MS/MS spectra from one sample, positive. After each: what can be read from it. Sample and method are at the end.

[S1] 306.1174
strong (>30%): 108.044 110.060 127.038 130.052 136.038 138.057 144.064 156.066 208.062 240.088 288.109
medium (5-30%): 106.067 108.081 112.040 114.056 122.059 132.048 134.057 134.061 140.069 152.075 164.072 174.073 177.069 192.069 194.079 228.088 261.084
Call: Ion formula probably C12H20NO8+. Another ion of the same compound would help confirm this. RT = 12.1 min CE 15.

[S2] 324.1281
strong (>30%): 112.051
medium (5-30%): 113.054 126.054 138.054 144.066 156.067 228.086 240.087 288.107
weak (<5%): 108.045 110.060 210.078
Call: Ion formula probably C12H22NO9+. Another ion of the same compound would help confirm this. RT = 12.1 min CE 15.

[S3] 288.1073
strong (>30%): 126.055 [C6H8NO2+]
medium (5-30%): 100.039 [C4H6NO2+] 106.063 108.047 109.053 111.045 112.039 [C5H6NO2+] 113.071 114.057 122.060 [C7H8NO+] 124.040 127.042 127.060 134.059 138.056 139.035 140.073 153.070 154.052 156.070 157.112 159.075 162.056 174.056 174.075 [C7H12NO4+] 192.065 [C10H10NO3+] 208.062 270.097 [C12H16NO6+]
Call: Ion formula probably C12H18NO7+. Another ion of the same compound would help confirm this. RT = 12.1 min CE 15.

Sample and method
MS platform: Waters SYNAPT G2-S
